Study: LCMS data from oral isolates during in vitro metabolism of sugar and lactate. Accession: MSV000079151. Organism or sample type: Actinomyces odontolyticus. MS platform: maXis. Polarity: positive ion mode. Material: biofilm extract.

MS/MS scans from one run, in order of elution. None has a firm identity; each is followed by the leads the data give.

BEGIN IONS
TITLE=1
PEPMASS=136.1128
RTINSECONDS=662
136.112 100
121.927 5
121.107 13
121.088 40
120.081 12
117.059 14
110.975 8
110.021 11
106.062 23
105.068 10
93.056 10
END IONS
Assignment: Ion formula C9H14N+; adduct and structure open.

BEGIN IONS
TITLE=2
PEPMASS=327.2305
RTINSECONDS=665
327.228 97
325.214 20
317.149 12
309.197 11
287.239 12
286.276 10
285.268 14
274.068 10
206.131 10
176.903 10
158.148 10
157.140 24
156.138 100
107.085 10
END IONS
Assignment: Best ion formula, uncertain: C20H32NaO2+. This ion alone may not settle the call. Some main peaks are unassigned, so the spectrum may be mixed.

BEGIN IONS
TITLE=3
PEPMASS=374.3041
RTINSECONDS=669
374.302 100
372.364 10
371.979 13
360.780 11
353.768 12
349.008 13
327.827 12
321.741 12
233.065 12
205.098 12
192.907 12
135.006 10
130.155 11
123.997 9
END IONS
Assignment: Best ion formula, uncertain: C22H41NNaO2+. This ion alone may not settle the call.

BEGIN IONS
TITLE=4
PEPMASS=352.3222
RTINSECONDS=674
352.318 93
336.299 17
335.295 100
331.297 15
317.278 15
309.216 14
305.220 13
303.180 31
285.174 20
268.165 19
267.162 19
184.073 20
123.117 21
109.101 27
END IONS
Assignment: Best ion formula, uncertain: C22H42NO2+. Some main peaks are unassigned, so the spectrum may be mixed.

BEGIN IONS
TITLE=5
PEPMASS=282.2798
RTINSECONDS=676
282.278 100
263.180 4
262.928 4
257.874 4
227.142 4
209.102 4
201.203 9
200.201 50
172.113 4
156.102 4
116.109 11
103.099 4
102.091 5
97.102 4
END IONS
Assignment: C18H36NO+; most likely C18H35NO as [M+H]+. No structure assigned.
Peak formulas, by exact mass: m/z 97.102 C7H13+; m/z 102.091 C5H12NO+; m/z 200.201 C12H26NO+ loss of C6H10; m/z 282.278 precursor

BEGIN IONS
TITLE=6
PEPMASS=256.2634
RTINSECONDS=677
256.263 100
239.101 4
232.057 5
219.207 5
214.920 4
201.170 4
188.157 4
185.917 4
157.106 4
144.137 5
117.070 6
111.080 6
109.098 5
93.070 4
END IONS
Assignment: Best ion formula, uncertain: C16H34NO+. This scan alone may not settle the call.

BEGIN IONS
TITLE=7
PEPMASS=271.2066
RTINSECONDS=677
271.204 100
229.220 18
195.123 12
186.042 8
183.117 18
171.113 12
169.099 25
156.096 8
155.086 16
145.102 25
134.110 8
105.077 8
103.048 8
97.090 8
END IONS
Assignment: Ion formula C19H27O+; adduct and structure open. This scan alone may not settle the call.

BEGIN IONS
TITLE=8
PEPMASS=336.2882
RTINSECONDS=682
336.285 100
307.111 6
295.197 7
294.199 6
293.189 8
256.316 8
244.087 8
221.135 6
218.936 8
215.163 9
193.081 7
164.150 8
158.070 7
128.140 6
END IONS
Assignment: Ion formula C19H39NNaO2+; adduct and structure open. This ion alone may not settle the call.

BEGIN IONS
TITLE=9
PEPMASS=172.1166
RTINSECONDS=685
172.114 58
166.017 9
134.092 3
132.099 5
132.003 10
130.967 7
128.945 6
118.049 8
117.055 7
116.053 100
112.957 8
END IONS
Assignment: Ion formula C9H18NS+; adduct and structure open. This scan alone may not settle the call.
Chance of each structure for C9H17NS [M+H]+: CC1=NC(CC(C)C)SC1C (12%); none of these (88%)
Peak formulas, by exact mass: m/z 116.053 C5H10NS+ loss of C4H8; m/z 172.114 precursor

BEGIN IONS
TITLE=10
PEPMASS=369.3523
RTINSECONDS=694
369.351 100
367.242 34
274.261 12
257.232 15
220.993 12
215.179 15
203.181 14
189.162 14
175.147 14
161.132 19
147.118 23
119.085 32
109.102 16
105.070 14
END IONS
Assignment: Ion formula C27H45+; adduct and structure open. This scan alone may not settle the call.

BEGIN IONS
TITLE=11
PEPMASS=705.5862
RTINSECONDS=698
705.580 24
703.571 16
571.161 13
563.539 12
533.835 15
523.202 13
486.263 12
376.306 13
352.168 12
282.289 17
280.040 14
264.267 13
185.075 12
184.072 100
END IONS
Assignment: Best ion formula, uncertain: C39H82N2O6P+. This scan alone may not settle the call.
Peak formulas, by exact mass: m/z 184.072 C5H15NO4P+; m/z 264.267 C18H34N+

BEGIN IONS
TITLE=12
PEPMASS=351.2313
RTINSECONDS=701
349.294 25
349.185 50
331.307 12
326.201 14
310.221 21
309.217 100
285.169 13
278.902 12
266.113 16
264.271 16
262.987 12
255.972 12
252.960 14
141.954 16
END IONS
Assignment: Best ion formula, uncertain: C22H32NaO2+. This ion alone may not settle the call. Some main peaks are unassigned, so the spectrum may be mixed.

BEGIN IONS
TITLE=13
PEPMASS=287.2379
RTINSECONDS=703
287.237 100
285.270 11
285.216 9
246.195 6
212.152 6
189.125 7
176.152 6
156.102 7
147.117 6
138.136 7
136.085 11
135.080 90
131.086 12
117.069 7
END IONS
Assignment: Best ion formula, uncertain: C20H31O+.
Chance of each structure for C20H30O [M+H]+: Dolabellatrienone, CC1=CCC2(C)CC(=O)C(=C(C)C)C2CCC(C)=CCC1 (11%); CC12C=CC3(CCC4C(C)(C)CCCC4(C)C3CC1)C2=O (9%); COc1cccc(C(C)C=C2CC(C)CCC2C(C)C)c1 (4%); none of these (76%)
Peak formulas, by exact mass: m/z 117.069 C9H9+; m/z 131.086 C10H11+; m/z 135.080 C9H11O+; m/z 147.117 C11H15+; m/z 287.237 precursor

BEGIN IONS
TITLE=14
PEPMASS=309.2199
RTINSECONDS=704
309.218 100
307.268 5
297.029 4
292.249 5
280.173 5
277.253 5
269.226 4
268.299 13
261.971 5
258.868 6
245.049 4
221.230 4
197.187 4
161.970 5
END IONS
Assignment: Best ion formula, uncertain: C20H30NaO+. This ion alone may not settle the call.

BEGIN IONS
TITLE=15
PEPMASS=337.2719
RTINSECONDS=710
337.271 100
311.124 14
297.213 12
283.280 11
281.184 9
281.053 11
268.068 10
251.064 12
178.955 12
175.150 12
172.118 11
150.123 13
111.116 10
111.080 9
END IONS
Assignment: Ion formula C19H38NaO3+; adduct and structure open. This ion alone may not settle the call.

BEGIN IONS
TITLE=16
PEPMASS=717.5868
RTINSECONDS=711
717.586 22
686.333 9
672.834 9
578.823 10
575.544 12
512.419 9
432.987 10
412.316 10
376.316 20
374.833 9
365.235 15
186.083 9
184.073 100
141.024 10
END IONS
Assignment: Tentatively the lipid SM 35:1;O2 (C40H81N2O6P, [M+H]+). This scan alone may not settle the call.
Peak formulas, by exact mass: m/z 184.073 C5H15NO4P+; m/z 412.316 C20H47NO5P+; m/z 512.419 C30H59NO3P+; m/z 717.586 precursor

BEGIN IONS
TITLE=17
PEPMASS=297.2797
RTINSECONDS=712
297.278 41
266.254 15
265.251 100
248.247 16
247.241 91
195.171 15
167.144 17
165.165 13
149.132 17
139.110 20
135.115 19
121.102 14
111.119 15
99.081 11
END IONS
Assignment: C19H37O2+; most likely C19H36O2 as [M+H]+. No structure assigned. Class: Fatty Acyls.
Peak formulas, by exact mass: m/z 99.081 C6H11O+; m/z 121.102 C9H13+; m/z 135.115 C10H15+; m/z 139.110 C9H15O+; m/z 149.132 C11H17+; m/z 165.165 C12H21+; m/z 167.144 C11H19O+; m/z 247.241 C18H31+ loss of CH6O2; m/z 265.251 C18H33O+ loss of CH4O; m/z 297.278 precursor

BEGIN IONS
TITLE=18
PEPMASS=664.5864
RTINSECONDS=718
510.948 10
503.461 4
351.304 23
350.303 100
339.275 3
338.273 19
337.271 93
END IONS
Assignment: Best ion formula, uncertain: C39H79NNaO5+.

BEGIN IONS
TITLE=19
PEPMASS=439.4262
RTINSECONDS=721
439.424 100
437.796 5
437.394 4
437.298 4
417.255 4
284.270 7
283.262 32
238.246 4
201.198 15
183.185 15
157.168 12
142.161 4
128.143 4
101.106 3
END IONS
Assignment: Fragments with one fitting formula: 157.168 C9H21N2+, 142.161 C9H20N+, 128.143 C8H18N+, 101.106 C5H13N2+.

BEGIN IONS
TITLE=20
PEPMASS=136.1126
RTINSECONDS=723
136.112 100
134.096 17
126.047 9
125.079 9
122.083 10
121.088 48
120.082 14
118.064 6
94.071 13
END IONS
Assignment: Ion formula C9H14N+; adduct and structure open. This scan alone may not settle the call.

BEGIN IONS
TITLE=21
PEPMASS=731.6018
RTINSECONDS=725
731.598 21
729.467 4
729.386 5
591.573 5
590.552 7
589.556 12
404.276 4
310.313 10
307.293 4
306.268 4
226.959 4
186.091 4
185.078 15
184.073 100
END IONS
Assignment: Best ion formula, uncertain: C41H84N2O6P+. Class: Sphingolipids. This scan alone may not settle the call.
Peak formulas, by exact mass: m/z 310.313 C20H40NO+; m/z 590.552 C38H72NO3+; m/z 731.598 precursor

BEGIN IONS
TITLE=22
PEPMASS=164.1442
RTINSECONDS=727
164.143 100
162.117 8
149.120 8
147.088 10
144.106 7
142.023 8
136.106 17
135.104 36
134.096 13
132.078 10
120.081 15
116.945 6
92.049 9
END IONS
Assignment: C11H18N+; most likely C11H17N as [M+H]+. No structure assigned.
Chance of each structure for C11H17N [M+H]+: N,N-diethyl-3-methylaniline, CCN(CC)c1cccc(C)c1 (11%); 2-butan-2-yl-4,5-dimethylpyridine, CCC(C)c1cc(C)c(C)cn1 (4%); N,N-diethyl-4-methylaniline, CCN(CC)c1ccc(C)cc1 (3%); none of these (82%)
Peak formulas, by exact mass: m/z 92.049 C6H6N+ loss of C5H12; m/z 120.081 C8H10N+ loss of C3H8; m/z 134.096 C9H12N+ loss of C2H6; m/z 164.143 precursor

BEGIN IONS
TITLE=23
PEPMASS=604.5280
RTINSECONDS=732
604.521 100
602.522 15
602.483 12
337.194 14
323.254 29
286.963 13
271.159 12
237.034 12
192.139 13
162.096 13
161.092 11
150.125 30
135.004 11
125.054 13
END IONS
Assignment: Ion formula C36H71NNaO4+; adduct and structure open. This ion alone may not settle the call.

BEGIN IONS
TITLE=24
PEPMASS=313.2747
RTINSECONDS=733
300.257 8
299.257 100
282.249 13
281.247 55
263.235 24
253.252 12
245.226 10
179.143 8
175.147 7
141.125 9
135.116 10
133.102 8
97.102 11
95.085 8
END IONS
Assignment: C19H37O3+; most likely C19H36O3 as [M+H]+. No structure assigned. Class: Fatty Acyls.
Chance of each structure for C19H36O3 [M+H]+: Methyl 10-oxooctadecanoate, CCCCCCCCC(=O)CCCCCCCCC(=O)OC (44%); none of these (56%)
Peak formulas, by exact mass: m/z 95.085 C7H11+; m/z 97.102 C7H13+; m/z 133.102 C10H13+; m/z 135.116 C10H15+; m/z 141.125 C9H17O+; m/z 245.226 C18H29+ loss of CH8O3; m/z 253.252 C17H33O+ loss of C2H4O2; m/z 263.235 C18H31O+ loss of CH6O2; m/z 281.247 C18H33O2+ loss of CH4O; m/z 299.257 C18H35O3+ loss of CH2

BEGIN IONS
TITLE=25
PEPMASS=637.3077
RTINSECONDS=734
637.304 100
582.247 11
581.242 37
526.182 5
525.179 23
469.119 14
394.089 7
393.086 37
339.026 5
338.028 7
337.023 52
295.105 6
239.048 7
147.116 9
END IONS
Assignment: Best ion formula, uncertain: C33H51O8P2+.
Chance of each structure for C33H50O8P2 [M+H]+: CC(C)(C)c1ccc(OP2(=O)OCC3(CO2)COP(=O)(Oc2ccc(C(C)(C)C)cc2C(C)(C)C)OC3)c(C(C)(C)C)c1 (47%); none of these (53%)
Peak formulas, by exact mass: m/z 147.116 C11H15+; m/z 393.086 C15H23O8P2+; m/z 469.119 C21H27O8P2+; m/z 525.179 C25H35O8P2+; m/z 581.242 C29H43O8P2+ loss of C4H8; m/z 637.304 precursor

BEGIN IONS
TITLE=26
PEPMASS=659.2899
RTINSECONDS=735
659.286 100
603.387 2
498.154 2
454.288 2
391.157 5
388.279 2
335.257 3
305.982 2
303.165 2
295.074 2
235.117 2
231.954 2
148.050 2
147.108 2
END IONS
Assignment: C33H50NaO8P2+; most likely C33H50O8P2 as [M+Na]+. No structure assigned. This ion alone may not settle the call.

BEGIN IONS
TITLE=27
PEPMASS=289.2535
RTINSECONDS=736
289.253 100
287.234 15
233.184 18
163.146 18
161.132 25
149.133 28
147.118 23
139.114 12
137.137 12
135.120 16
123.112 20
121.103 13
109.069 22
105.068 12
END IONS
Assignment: Ion formula C20H33O+; adduct and structure open.

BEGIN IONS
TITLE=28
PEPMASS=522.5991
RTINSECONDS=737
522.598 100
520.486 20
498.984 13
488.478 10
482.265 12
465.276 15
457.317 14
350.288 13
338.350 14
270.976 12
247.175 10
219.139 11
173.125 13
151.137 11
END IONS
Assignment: Best ion formula, uncertain: C36H76N+. Some main peaks are unassigned, so the spectrum may be mixed.

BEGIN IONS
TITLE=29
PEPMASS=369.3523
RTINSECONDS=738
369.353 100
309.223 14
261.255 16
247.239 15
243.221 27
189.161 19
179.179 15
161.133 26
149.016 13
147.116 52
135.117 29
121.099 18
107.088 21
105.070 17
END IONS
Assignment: Best ion formula, uncertain: C27H45+.
